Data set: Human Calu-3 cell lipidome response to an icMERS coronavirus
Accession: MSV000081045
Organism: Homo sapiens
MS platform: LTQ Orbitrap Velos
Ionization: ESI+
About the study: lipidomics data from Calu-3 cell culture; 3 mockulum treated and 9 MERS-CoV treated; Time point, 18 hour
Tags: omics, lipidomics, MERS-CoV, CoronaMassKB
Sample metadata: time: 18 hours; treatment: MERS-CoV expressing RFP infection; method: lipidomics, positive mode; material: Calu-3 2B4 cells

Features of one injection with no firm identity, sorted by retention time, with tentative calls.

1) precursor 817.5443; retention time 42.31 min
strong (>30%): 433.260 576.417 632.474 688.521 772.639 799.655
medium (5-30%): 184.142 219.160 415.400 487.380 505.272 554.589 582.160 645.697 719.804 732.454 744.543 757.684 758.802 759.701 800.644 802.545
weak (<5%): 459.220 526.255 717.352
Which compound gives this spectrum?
C48H73N4O7+; most likely C48H69N3O7 as [M+NH4]+. No structure assigned. This ion alone may not settle the call.
Assigned peaks: 688.521: C47H66N3O+; 632.474: C37H64N2O6+•; 576.417: C36H54N3O3+; 526.255: C28H36N3O7+; 505.272: C30H37N2O5+; 415.400: C23H51N4O2+

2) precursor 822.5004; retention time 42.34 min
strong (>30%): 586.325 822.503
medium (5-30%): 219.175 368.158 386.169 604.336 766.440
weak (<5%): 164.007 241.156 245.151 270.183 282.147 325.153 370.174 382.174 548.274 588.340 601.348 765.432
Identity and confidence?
C48H69N3NaO7+; most likely C48H69N3O7 as [M+Na]+. No structure assigned.
Chance of each structure for C48H69N3O7 [M+Na]+: CC(C)(C)c1cc(Cn2c(=O)n(Cc3cc(C(C)(C)C)c(O)c(C(C)(C)C)c3)c(=O)n(Cc3cc(C(C)(C)C)c(O)c(C(C)(C)CO)c3)c2=O)cc(C(C)(C)C)c1O (in silico) 0.07; CC(C)(C)c1cc(Cn2c(=O)n(Cc3cc(C(C)(C)C)c(O)c(C(C)(C)C)c3)c(=O)n(C(O)c3cc(C(C)(C)C)c(O)c(C(C)(C)C)c3)c2=O)cc(C(C)(C)C)c1O (in silico) 0.04; CC(C)(C)c1cc(Cn2c(=O)n(Cc3cc(C(C)(C)C)c(O)c(C(C)(C)C)c3)c(=O)n(Cc3cc(C(C)(C)C)c(O)c(C(C)(C)C)c3O)c2=O)cc(C(C)(C)C)c1O (in silico) 0.04; other 0.85
Assigned peaks: 822.503: C48H69N3NaO7+ (precursor); 766.440: C44H61N3NaO7+; 601.348: C36H50NaO6+; 588.340: C33H47N3NaO5+; 386.169: C18H25N3NaO5+; 382.174: C19H25N3NaO4+; 370.174: C18H25N3NaO4+; 368.158: C18H23N3NaO4+; 325.153: C17H22N2NaO3+; 282.147: C16H21NNaO2+; 270.183: C16H25NNaO+; 245.151: C14H22NaO2+; 241.156: C15H22NaO+; 219.175: C15H23O+; 164.007: C4H3N3NaO3+

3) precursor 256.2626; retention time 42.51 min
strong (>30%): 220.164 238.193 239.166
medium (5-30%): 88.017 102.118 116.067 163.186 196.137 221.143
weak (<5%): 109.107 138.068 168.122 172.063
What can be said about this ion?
Ion formula probably C16H34NO+. A better scan would help confirm this. Some main peaks are unassigned, so the spectrum may be mixed.

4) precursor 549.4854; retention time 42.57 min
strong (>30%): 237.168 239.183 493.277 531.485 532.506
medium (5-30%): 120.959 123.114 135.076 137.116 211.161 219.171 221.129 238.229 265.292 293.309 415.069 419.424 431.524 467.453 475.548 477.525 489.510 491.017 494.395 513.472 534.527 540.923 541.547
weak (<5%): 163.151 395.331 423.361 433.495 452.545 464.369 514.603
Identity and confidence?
Composition C35H65O4+; not identified further. A better scan would help confirm this. Some main peaks are unassigned, so the spectrum may be mixed.

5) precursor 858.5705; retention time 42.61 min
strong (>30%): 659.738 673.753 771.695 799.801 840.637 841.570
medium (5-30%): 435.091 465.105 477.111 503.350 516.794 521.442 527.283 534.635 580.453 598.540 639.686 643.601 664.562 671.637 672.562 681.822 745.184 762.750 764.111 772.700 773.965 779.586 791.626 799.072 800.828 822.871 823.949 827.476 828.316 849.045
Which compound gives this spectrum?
Ion formula probably C48H81N3O8P+. This ion alone may not settle the call. Some main peaks are unassigned, so the spectrum may be mixed.

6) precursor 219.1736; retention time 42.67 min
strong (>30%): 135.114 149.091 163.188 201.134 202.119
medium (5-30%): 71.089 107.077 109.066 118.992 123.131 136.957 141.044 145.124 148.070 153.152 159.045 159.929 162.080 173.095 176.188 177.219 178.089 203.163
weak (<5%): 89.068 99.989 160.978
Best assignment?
Ion formula probably C15H23O+. A better scan would help confirm this. Some main peaks are unassigned, so the spectrum may be mixed.

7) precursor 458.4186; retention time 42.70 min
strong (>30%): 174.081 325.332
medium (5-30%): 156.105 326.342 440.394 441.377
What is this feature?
Composition C27H56NO4+; not identified further. A better scan would help confirm this.

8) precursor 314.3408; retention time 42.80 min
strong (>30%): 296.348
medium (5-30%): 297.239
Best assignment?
Ion formula probably C20H44NO+. Some main peaks are unassigned, so the spectrum may be mixed.

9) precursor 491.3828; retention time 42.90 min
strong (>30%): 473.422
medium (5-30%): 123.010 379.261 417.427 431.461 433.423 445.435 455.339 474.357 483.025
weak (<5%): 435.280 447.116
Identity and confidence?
Ion formula probably C29H51N2O4+. A better scan would help confirm this.

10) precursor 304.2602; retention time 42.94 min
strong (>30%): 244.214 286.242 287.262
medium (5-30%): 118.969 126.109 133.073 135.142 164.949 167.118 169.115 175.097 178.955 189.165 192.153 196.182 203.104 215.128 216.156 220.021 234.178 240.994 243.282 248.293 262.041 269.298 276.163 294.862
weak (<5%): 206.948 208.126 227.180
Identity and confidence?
Composition C18H35NNaO+; not identified further. This ion alone may not settle the call. Some main peaks are unassigned, so the spectrum may be mixed.

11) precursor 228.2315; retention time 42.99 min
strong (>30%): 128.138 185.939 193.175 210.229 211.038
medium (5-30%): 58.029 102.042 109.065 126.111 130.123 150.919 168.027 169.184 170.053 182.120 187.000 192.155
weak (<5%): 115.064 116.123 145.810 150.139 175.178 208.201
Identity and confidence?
By mass alone: 130.123 C7H16NO+, 58.029 C2H4NO+. No confident formula. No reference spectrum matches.

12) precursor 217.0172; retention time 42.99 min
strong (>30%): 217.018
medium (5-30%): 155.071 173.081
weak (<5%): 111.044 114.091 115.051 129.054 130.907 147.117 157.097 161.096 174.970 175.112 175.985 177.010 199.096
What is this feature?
By mass alone: 111.044 C6H7O2+. No confident formula. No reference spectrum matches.

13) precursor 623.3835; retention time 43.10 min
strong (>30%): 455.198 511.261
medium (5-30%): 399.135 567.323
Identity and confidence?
Precursor loses C4H8 to 567.323. Ranked ion formulas (unconfirmed): C38H56O5P+ (94% of fragment height). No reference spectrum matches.

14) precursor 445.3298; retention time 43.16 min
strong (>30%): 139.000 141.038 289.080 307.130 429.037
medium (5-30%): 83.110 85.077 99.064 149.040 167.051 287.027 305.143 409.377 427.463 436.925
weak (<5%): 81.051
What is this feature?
Ion formula probably C28H45O4+. A better scan would help confirm this. Some main peaks are unassigned, so the spectrum may be mixed.

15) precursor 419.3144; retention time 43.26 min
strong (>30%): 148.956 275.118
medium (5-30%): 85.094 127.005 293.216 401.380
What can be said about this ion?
Composition C26H43O4+; not identified further. A better scan would help confirm this. Some main peaks are unassigned, so the spectrum may be mixed.

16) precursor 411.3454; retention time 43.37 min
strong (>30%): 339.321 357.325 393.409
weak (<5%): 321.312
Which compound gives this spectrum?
Ion formula probably C25H47O4+. A better scan would help confirm this. Some main peaks are unassigned, so the spectrum may be mixed.
